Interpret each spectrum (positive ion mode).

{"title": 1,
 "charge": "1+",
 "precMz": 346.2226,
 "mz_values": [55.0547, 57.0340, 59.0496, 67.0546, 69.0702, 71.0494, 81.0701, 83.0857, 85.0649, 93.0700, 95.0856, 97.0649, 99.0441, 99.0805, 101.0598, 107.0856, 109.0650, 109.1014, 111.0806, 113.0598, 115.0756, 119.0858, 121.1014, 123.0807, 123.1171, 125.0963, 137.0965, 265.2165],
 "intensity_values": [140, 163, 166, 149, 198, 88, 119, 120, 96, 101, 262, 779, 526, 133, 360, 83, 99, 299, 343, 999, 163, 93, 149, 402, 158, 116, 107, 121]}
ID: Likely formula C17H28O6 ([M+NH4]+, ion C17H32NO6+). Estimated probability 0.87. RT 259 s.
Peak formulas, by exact mass: 125.0963 C8H13O+; 123.1171 C9H15+; 119.0858 C9H11+; 115.0756 C6H11O2+; 113.0598 C6H9O2+; 111.0806 C7H11O+; 109.1014 C8H13+; 109.0650 C7H9O+; 107.0856 C8H11+; 101.0598 C5H9O2+; 99.0805 C6H11O+; 99.0441 C5H7O2+; 97.0649 C6H9O+; 95.0856 C7H11+; 93.0700 C7H9+; 85.0649 C5H9O+; 83.0857 C6H11+; 81.0701 C6H9+; 71.0494 C4H7O+; 69.0702 C5H9+; 67.0546 C5H7+; 59.0496 C3H7O+; 57.0340 C3H5O+; 55.0547 C4H7+

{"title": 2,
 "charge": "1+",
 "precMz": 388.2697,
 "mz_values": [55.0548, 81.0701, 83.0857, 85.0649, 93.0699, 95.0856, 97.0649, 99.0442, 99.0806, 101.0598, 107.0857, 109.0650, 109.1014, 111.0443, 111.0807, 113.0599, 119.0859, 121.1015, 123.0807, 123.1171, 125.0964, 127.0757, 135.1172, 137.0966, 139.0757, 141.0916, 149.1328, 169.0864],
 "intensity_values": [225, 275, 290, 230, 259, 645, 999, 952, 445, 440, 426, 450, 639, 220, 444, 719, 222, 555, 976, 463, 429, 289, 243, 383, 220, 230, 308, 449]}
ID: Likely formula C20H34O6 ([M+NH4]+, ion C20H38NO6+). Estimated probability 0.88. RT 262 s.
Peak formulas, by exact mass: 169.0864 C9H13O3+; 149.1328 C11H17+; 141.0916 C8H13O2+; 139.0757 C8H11O2+; 135.1172 C10H15+; 127.0757 C7H11O2+; 125.0964 C8H13O+; 123.1171 C9H15+; 119.0859 C9H11+; 113.0599 C6H9O2+; 111.0807 C7H11O+; 111.0443 C6H7O2+; 109.1014 C8H13+; 109.0650 C7H9O+; 107.0857 C8H11+; 101.0598 C5H9O2+; 99.0806 C6H11O+; 99.0442 C5H7O2+; 97.0649 C6H9O+; 95.0856 C7H11+; 93.0699 C7H9+; 85.0649 C5H9O+; 83.0857 C6H11+; 81.0701 C6H9+; 55.0548 C4H7+

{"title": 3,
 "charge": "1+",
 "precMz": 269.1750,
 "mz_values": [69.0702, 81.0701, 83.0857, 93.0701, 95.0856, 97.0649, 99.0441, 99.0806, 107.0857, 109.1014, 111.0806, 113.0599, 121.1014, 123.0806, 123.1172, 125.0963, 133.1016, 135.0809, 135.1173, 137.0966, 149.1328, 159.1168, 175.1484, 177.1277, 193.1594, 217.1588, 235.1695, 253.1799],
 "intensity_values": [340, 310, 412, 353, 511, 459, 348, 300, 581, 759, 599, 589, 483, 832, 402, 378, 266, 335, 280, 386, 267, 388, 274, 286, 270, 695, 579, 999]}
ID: Composition C15H25O4+; not identified further. Estimated probability 1.00. RT 262 s.
Peak formulas, by exact mass: 193.1594 C13H21O+ (loss of C2H4O3); 177.1277 C12H17O+ (loss of C3H8O3); 175.1484 C13H19+ (loss of C2H6O4); 159.1168 C12H15+ (loss of C3H10O4); 149.1328 C11H17+ (loss of C4H8O4); 135.1173 C10H15+ (loss of C5H10O4); 135.0809 C9H11O+ (loss of C6H14O3); 133.1016 C10H13+ (loss of C5H12O4); 125.0963 C8H13O+ (loss of C7H12O3); 123.1172 C9H15+ (loss of C6H10O4); 113.0599 C6H9O2+ (loss of C9H16O2); 111.0806 C7H11O+ (loss of C8H14O3); 109.1014 C8H13+ (loss of C7H12O4); 107.0857 C8H11+ (loss of C7H14O4); 99.0806 C6H11O+ (loss of C9H14O3); 99.0441 C5H7O2+ (loss of C10H18O2); 97.0649 C6H9O+ (loss of C9H16O3); 95.0856 C7H11+ (loss of C8H14O4); 93.0701 C7H9+ (loss of C8H16O4); 83.0857 C6H11+ (loss of C9H14O4); 81.0701 C6H9+ (loss of C9H16O4); 69.0702 C5H9+

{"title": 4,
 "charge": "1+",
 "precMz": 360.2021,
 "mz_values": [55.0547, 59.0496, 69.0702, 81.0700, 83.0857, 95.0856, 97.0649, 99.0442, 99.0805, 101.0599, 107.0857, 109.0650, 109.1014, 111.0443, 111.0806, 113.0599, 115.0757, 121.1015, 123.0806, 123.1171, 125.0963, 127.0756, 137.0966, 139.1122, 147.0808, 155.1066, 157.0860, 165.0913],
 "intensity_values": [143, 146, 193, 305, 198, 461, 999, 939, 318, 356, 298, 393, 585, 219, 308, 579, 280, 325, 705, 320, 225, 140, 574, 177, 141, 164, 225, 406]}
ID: Likely formula C17H26O7 ([M+NH4]+, ion C17H30NO7+). Estimated probability 0.78. RT 263 s.
Peak formulas, by exact mass: 165.0913 C10H13O2+ (loss of C7H17NO5); 157.0860 C8H13O3+; 155.1066 C9H15O2+; 147.0808 C10H11O+; 139.1122 C9H15O+; 127.0756 C7H11O2+; 125.0963 C8H13O+; 123.1171 C9H15+; 115.0757 C6H11O2+; 113.0599 C6H9O2+; 111.0806 C7H11O+; 111.0443 C6H7O2+; 109.1014 C8H13+; 109.0650 C7H9O+; 107.0857 C8H11+; 101.0599 C5H9O2+; 99.0805 C6H11O+; 99.0442 C5H7O2+; 97.0649 C6H9O+; 95.0856 C7H11+; 83.0857 C6H11+; 81.0700 C6H9+; 69.0702 C5H9+; 59.0496 C3H7O+; 55.0547 C4H7+

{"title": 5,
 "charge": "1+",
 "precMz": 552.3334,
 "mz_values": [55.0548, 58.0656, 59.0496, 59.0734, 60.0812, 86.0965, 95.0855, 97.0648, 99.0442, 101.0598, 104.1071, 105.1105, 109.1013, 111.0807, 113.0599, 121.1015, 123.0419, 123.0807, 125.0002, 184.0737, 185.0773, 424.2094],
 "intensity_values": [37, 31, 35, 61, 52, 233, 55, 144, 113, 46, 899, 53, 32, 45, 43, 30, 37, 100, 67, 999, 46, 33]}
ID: Tentatively the lipid PC 18:1;O (C26H50NO9P, [M+H]+). Estimated probability 0.71. RT 265 s.
Peak formulas, by exact mass: 184.0737 C5H15NO4P+; 125.0002 C2H6O4P+; 113.0599 C6H9O2+; 111.0807 C7H11O+; 104.1071 C5H14NO+; 101.0598 C5H9O2+; 99.0442 C5H7O2+; 97.0648 C6H9O+; 95.0855 C7H11+; 86.0965 C5H12N+; 60.0812 C3H10N+

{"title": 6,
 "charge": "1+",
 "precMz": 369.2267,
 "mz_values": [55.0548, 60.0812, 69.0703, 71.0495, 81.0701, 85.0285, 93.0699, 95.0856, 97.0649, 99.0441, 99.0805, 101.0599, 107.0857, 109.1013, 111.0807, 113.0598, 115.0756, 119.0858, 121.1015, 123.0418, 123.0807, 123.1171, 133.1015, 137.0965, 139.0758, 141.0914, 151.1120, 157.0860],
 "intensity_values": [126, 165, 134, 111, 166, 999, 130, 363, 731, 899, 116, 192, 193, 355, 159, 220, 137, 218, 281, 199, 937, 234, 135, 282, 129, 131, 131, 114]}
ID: By mass alone: 151.1120 C10H15O+, 141.0914 C8H13O2+, 133.1015 C10H13+, 123.1171 C9H15+, 119.0858 C9H11+, 115.0756 C6H11O2+, 113.0598 C6H9O2+, 111.0807 C7H11O+, 109.1013 C8H13+, 107.0857 C8H11+, 101.0599 C5H9O2+, 99.0805 C6H11O+, 99.0441 C5H7O2+, 97.0649 C6H9O+, 95.0856 C7H11+, 93.0699 C7H9+, 85.0285 C4H5O2+, 81.0701 C6H9+, 71.0495 C4H7O+, 69.0703 C5H9+, 60.0812 C3H10N+, 55.0548 C4H7+. Often a marker: 85.0285 (the acylcarnitine marker); isomers are possible. RT 266 s.

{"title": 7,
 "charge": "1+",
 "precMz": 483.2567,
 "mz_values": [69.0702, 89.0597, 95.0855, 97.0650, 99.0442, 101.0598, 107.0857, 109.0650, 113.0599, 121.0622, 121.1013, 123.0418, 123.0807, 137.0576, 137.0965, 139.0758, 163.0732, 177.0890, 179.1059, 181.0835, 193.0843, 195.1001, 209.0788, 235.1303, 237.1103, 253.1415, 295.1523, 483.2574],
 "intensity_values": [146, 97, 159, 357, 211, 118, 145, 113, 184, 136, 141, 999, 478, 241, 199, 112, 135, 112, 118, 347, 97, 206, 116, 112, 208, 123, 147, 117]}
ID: Tentative composition C23H40NaO9+. Estimated probability 0.61. RT 266 s.
Peak formulas, by exact mass: 483.2574 C23H40NaO9+ (precursor); 295.1523 C14H24NaO5+ (loss of C9H16O4); 253.1415 C12H22NaO4+; 237.1103 C11H18NaO4+; 235.1303 C12H20NaO3+; 209.0788 C9H14NaO4+; 195.1001 C9H16NaO3+; 193.0843 C9H14NaO3+; 181.0835 C8H14NaO3+; 177.0890 C9H14NaO2+; 163.0732 C8H12NaO2+; 139.0758 C8H11O2+; 137.0576 C6H10NaO2+; 123.0418 C5H8NaO2+; 121.0622 C6H10NaO+; 113.0599 C6H9O2+; 109.0650 C7H9O+; 107.0857 C8H11+; 101.0598 C5H9O2+; 99.0442 C5H7O2+; 97.0650 C6H9O+; 95.0855 C7H11+; 89.0597 C4H9O2+; 69.0702 C5H9+

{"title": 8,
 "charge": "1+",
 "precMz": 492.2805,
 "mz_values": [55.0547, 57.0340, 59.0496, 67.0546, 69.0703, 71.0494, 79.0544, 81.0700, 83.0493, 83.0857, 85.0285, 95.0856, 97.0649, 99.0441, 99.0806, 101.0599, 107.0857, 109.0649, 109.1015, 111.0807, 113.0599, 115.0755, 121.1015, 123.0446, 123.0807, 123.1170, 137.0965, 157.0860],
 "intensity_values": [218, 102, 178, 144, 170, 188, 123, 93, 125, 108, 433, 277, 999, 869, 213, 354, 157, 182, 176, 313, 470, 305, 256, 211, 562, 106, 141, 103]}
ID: Candidate ion formulas, none certain: C23H42NO10+ (100% of fragment height); C27H42NO5S+ (100% of fragment height). Under C23H42NO10+: fragment formulas: 157.0860 C8H13O3+, 123.1170 C9H15+, 123.0446 C7H7O2+, 115.0755 C6H11O2+, 113.0599 C6H9O2+, 111.0807 C7H11O+, 109.1015 C8H13+, 109.0649 C7H9O+, 107.0857 C8H11+, 101.0599 C5H9O2+, 99.0806 C6H11O+, 99.0441 C5H7O2+, 97.0649 C6H9O+, 95.0856 C7H11+, 85.0285 C4H5O2+, 83.0857 C6H11+, 83.0493 C5H7O+, 81.0700 C6H9+, 79.0544 C6H7+, 71.0494 C4H7O+, 69.0703 C5H9+, 67.0546 C5H7+, 59.0496 C3H7O+, 57.0340 C3H5O+, 55.0547 C4H7+. RT 267 s.

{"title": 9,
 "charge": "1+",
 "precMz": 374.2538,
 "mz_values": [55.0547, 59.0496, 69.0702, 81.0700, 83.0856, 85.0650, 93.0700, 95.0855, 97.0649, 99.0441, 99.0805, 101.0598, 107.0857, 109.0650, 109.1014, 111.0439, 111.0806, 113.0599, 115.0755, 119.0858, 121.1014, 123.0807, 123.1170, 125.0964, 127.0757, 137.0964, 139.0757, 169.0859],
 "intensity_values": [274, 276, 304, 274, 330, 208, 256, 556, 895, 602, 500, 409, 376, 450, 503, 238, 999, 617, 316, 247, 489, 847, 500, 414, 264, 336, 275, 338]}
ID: Likely formula C19H32O6 ([M+NH4]+, ion C19H36NO6+). Estimated probability 0.89. RT 268 s.
Peak formulas, by exact mass: 169.0859 C9H13O3+; 139.0757 C8H11O2+; 127.0757 C7H11O2+; 125.0964 C8H13O+; 123.1170 C9H15+; 119.0858 C9H11+; 115.0755 C6H11O2+; 113.0599 C6H9O2+; 111.0806 C7H11O+; 111.0439 C6H7O2+; 109.1014 C8H13+; 109.0650 C7H9O+; 107.0857 C8H11+; 101.0598 C5H9O2+; 99.0805 C6H11O+; 99.0441 C5H7O2+; 97.0649 C6H9O+; 95.0855 C7H11+; 93.0700 C7H9+; 85.0650 C5H9O+; 83.0856 C6H11+; 81.0700 C6H9+; 69.0702 C5H9+; 59.0496 C3H7O+; 55.0547 C4H7+

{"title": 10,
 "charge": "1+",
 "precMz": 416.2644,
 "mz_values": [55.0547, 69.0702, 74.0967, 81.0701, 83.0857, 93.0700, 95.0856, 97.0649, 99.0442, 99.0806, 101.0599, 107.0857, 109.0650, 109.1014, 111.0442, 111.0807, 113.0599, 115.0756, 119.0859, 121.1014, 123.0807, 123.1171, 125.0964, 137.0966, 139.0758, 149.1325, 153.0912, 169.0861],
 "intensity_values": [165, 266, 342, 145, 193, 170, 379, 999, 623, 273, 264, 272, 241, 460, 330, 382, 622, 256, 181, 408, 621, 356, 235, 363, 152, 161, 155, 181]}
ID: Tentative composition C21H38NO7+. Estimated probability 0.82. RT 273 s.
Peak formulas, by exact mass: 169.0861 C9H13O3+; 153.0912 C9H13O2+; 149.1325 C11H17+; 139.0758 C8H11O2+; 125.0964 C8H13O+; 123.1171 C9H15+; 119.0859 C9H11+; 115.0756 C6H11O2+; 113.0599 C6H9O2+; 111.0807 C7H11O+; 111.0442 C6H7O2+; 109.1014 C8H13+; 109.0650 C7H9O+; 107.0857 C8H11+; 101.0599 C5H9O2+; 99.0806 C6H11O+; 99.0442 C5H7O2+; 97.0649 C6H9O+; 95.0856 C7H11+; 93.0700 C7H9+; 83.0857 C6H11+; 81.0701 C6H9+; 69.0702 C5H9+; 55.0547 C4H7+

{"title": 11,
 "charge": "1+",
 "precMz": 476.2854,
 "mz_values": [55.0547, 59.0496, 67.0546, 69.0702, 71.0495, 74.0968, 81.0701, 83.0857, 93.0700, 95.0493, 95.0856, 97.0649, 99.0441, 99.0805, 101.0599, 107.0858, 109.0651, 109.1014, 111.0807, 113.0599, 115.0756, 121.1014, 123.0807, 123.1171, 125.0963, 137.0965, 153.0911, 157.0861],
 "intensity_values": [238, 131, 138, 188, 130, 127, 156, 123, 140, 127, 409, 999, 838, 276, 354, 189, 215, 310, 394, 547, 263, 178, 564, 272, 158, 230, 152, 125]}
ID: Tentative composition C23H42NO9+. Estimated probability 0.55. RT 274 s.
Peak formulas, by exact mass: 157.0861 C8H13O3+; 153.0911 C9H13O2+; 125.0963 C8H13O+; 123.1171 C9H15+; 115.0756 C6H11O2+; 113.0599 C6H9O2+; 111.0807 C7H11O+; 109.1014 C8H13+; 109.0651 C7H9O+; 107.0858 C8H11+; 101.0599 C5H9O2+; 99.0805 C6H11O+; 99.0441 C5H7O2+; 97.0649 C6H9O+; 95.0856 C7H11+; 95.0493 C6H7O+; 93.0700 C7H9+; 83.0857 C6H11+; 81.0701 C6H9+; 71.0495 C4H7O+; 69.0702 C5H9+; 67.0546 C5H7+; 59.0496 C3H7O+; 55.0547 C4H7+

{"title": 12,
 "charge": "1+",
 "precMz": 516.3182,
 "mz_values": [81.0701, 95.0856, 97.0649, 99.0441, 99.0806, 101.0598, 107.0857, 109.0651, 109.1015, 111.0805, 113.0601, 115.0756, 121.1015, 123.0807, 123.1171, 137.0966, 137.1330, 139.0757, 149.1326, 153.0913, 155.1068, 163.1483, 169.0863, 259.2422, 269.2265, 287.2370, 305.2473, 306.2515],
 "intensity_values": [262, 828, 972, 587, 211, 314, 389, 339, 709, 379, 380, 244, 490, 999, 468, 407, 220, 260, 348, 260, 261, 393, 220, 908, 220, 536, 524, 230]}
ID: Candidate ion formulas, none certain: C26H46NO9+ (100% of fragment height); C27H50NO4S2+ (100% of fragment height). Under C26H46NO9+: fragments: 305.2473 C20H33O2+, 287.2370 C20H31O+, 269.2265 C20H29+, 259.2422 C19H31+, 169.0863 C9H13O3+, 163.1483 C12H19+, 155.1068 C9H15O2+, 153.0913 C9H13O2+, 149.1326 C11H17+, 139.0757 C8H11O2+, 137.1330 C10H17+, 123.1171 C9H15+, 115.0756 C6H11O2+, 113.0601 C6H9O2+, 111.0805 C7H11O+, 109.1015 C8H13+, 109.0651 C7H9O+, 107.0857 C8H11+, 101.0598 C5H9O2+, 99.0806 C6H11O+, 99.0441 C5H7O2+, 97.0649 C6H9O+, 95.0856 C7H11+, 81.0701 C6H9+. RT 274 s.

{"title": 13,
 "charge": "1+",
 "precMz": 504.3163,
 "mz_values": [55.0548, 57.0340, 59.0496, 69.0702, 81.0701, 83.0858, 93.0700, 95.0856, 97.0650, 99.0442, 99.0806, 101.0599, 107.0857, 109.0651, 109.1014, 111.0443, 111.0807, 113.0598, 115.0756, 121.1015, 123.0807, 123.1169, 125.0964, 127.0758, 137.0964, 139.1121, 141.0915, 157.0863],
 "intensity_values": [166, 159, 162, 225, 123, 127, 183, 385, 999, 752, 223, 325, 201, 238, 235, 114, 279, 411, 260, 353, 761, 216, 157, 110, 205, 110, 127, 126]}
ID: Likely formula C25H42O9 ([M+NH4]+, ion C25H46NO9+). Estimated probability 0.70. RT 275 s.
Peak formulas, by exact mass: 157.0863 C8H13O3+; 141.0915 C8H13O2+; 139.1121 C9H15O+; 127.0758 C7H11O2+; 125.0964 C8H13O+; 123.1169 C9H15+; 115.0756 C6H11O2+; 113.0598 C6H9O2+; 111.0807 C7H11O+; 111.0443 C6H7O2+; 109.1014 C8H13+; 109.0651 C7H9O+; 107.0857 C8H11+; 101.0599 C5H9O2+; 99.0806 C6H11O+; 99.0442 C5H7O2+; 97.0650 C6H9O+; 95.0856 C7H11+; 93.0700 C7H9+; 83.0858 C6H11+; 81.0701 C6H9+; 69.0702 C5H9+; 59.0496 C3H7O+; 57.0340 C3H5O+; 55.0548 C4H7+

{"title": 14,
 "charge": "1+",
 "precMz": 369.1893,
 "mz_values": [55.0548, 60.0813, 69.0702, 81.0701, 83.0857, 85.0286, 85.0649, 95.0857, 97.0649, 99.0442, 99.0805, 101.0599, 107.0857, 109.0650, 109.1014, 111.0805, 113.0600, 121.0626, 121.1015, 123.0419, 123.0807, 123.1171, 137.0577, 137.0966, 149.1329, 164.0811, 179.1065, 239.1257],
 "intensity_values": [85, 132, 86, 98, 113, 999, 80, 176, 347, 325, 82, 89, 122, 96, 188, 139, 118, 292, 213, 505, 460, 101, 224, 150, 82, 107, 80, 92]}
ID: Tentative composition C17H30NaO7+. Another ion of the same compound would help confirm this. Estimated probability 0.58. RT 276 s.
Peak formulas, by exact mass: 239.1257 C11H20NaO4+ (loss of C6H10O3); 179.1065 C11H15O2+ (loss of C6H15NaO5); 149.1329 C11H17+; 137.0577 C6H10NaO2+; 123.1171 C9H15+; 123.0419 C5H8NaO2+; 121.0626 C6H10NaO+; 113.0600 C6H9O2+; 111.0805 C7H11O+; 109.1014 C8H13+; 109.0650 C7H9O+; 107.0857 C8H11+; 101.0599 C5H9O2+; 99.0805 C6H11O+; 99.0442 C5H7O2+; 97.0649 C6H9O+; 95.0857 C7H11+; 85.0649 C5H9O+; 85.0286 C4H5O2+; 83.0857 C6H11+; 81.0701 C6H9+; 69.0702 C5H9+; 55.0548 C4H7+

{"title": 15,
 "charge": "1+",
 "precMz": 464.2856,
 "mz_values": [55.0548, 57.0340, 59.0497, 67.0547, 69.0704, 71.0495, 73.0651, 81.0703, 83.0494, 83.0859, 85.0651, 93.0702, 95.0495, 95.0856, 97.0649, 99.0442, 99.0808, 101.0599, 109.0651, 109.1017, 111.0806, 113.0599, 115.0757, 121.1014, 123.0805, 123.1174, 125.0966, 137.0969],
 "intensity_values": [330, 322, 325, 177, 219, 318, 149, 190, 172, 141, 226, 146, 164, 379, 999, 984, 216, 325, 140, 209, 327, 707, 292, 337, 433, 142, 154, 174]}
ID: Likely formula C22H38O9 ([M+NH4]+, ion C22H42NO9+). Estimated probability 0.76. RT 280 s.
Peak formulas, by exact mass: 125.0966 C8H13O+; 123.1174 C9H15+; 115.0757 C6H11O2+; 113.0599 C6H9O2+; 111.0806 C7H11O+; 109.1017 C8H13+; 109.0651 C7H9O+; 101.0599 C5H9O2+; 99.0808 C6H11O+; 99.0442 C5H7O2+; 97.0649 C6H9O+; 95.0856 C7H11+; 95.0495 C6H7O+; 93.0702 C7H9+; 85.0651 C5H9O+; 83.0859 C6H11+; 83.0494 C5H7O+; 81.0703 C6H9+; 73.0651 C4H9O+; 71.0495 C4H7O+; 69.0704 C5H9+; 67.0547 C5H7+; 59.0497 C3H7O+; 57.0340 C3H5O+; 55.0548 C4H7+

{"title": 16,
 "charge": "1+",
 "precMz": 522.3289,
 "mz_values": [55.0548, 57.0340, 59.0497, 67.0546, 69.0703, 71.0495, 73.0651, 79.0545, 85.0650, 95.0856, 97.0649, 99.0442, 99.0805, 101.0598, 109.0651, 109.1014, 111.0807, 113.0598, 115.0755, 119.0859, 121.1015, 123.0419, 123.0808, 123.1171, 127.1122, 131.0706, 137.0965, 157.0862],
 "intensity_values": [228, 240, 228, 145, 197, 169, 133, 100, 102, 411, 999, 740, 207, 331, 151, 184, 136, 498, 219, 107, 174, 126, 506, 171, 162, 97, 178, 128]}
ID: Tentative composition C25H48NO10+. Another ion of the same compound would help confirm this. Estimated probability 0.68. RT 280 s.
Peak formulas, by exact mass: 157.0862 C8H13O3+; 131.0706 C6H11O3+; 127.1122 C8H15O+; 123.1171 C9H15+; 119.0859 C9H11+; 115.0755 C6H11O2+; 113.0598 C6H9O2+; 111.0807 C7H11O+; 109.1014 C8H13+; 109.0651 C7H9O+; 101.0598 C5H9O2+; 99.0805 C6H11O+; 99.0442 C5H7O2+; 97.0649 C6H9O+; 95.0856 C7H11+; 85.0650 C5H9O+; 79.0545 C6H7+; 73.0651 C4H9O+; 71.0495 C4H7O+; 69.0703 C5H9+; 67.0546 C5H7+; 59.0497 C3H7O+; 57.0340 C3H5O+; 55.0548 C4H7+

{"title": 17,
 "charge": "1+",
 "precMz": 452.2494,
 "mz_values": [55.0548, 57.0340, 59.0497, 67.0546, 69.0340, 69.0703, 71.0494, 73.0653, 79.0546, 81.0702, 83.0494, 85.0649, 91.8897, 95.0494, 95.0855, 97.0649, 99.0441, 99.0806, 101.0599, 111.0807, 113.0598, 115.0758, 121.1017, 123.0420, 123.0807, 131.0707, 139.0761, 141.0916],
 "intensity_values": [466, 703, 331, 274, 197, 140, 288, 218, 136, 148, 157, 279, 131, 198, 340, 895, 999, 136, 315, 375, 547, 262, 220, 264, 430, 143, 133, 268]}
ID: Candidate ion formulas, none certain: C20H38NO10+ (96% of fragment height). Under C20H38NO10+: assigned ions: 141.0916 C8H13O2+, 139.0761 C8H11O2+, 131.0707 C6H11O3+, 115.0758 C6H11O2+, 113.0598 C6H9O2+, 111.0807 C7H11O+, 101.0599 C5H9O2+, 99.0806 C6H11O+, 99.0441 C5H7O2+, 97.0649 C6H9O+, 95.0855 C7H11+, 95.0494 C6H7O+, 85.0649 C5H9O+, 83.0494 C5H7O+, 81.0702 C6H9+, 79.0546 C6H7+, 73.0653 C4H9O+, 71.0494 C4H7O+, 69.0703 C5H9+, 69.0340 C4H5O+, 67.0546 C5H7+, 59.0497 C3H7O+, 57.0340 C3H5O+, 55.0548 C4H7+. RT 283 s.

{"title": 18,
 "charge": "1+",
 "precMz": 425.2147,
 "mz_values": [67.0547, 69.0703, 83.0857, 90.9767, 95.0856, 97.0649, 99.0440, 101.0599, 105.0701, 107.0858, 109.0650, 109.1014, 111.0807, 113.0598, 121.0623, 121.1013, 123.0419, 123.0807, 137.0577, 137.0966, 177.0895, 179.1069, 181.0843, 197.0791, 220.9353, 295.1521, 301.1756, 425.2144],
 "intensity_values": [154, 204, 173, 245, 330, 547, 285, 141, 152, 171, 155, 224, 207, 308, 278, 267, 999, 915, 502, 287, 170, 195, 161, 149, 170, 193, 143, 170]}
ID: Tentative composition C20H34NaO8+. Estimated probability 0.55. RT 286 s.
Peak formulas, by exact mass: 425.2144 C20H34NaO8+ (precursor); 295.1521 C14H24NaO5+ (loss of C6H10O3); 197.0791 C8H14NaO4+; 181.0843 C8H14NaO3+; 179.1069 C11H15O2+; 177.0895 C9H14NaO2+; 137.0577 C6H10NaO2+; 123.0419 C5H8NaO2+; 121.0623 C6H10NaO+; 113.0598 C6H9O2+; 111.0807 C7H11O+; 109.1014 C8H13+; 109.0650 C7H9O+; 107.0858 C8H11+; 105.0701 C8H9+; 101.0599 C5H9O2+; 99.0440 C5H7O2+; 97.0649 C6H9O+; 95.0856 C7H11+; 83.0857 C6H11+; 69.0703 C5H9+; 67.0547 C5H7+

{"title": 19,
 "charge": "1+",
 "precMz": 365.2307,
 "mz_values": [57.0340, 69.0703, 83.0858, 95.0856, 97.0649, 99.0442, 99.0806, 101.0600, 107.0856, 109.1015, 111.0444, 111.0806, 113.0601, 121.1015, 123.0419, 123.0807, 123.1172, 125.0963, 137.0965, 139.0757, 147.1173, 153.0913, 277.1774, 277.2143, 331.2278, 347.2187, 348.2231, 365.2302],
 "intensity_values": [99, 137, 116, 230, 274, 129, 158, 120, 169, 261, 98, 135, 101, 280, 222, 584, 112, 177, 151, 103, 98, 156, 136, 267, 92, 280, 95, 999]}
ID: Tentative composition C19H34NaO5+. Estimated probability 0.53. RT 286 s.
Possible structures for C19H34O5 [M+Na]+ (probability): CCC1OC(=O)CC(O)C(C)C(O)C(C)CCC(=O)C(C)CC1C 12%; CC1CCCOC(=O)CC(O)C(C)C(=O)C(C)C(O)C(C)CCC1 3%; CC1CCCC(O)CCCOC(=O)CC(O)C(C)(C)C(=O)C(C)C1 3%; other 82%
Peak formulas, by exact mass: 365.2302 C19H34NaO5+ (precursor); 347.2187 C19H32NaO4+ (loss of H2O); 277.2143 C16H30NaO2+ (loss of C3H4O3); 277.1774 C15H26NaO3+ (loss of C4H8O2); 153.0913 C9H13O2+; 147.1173 C11H15+; 139.0757 C8H11O2+; 125.0963 C8H13O+; 123.1172 C9H15+; 123.0419 C5H8NaO2+; 113.0601 C6H9O2+; 111.0806 C7H11O+; 111.0444 C6H7O2+; 109.1015 C8H13+; 107.0856 C8H11+; 101.0600 C5H9O2+; 99.0806 C6H11O+; 99.0442 C5H7O2+; 97.0649 C6H9O+; 95.0856 C7H11+; 83.0858 C6H11+; 69.0703 C5H9+; 57.0340 C3H5O+

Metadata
Species: Mus musculus
Instrument: Q Exactive
Run details: treatment: mono-colonized with Closhidium histolytica; material: feces
Data set: Mono-Colonized GF Reporter Mice
Tags: Germ-free, Mouse
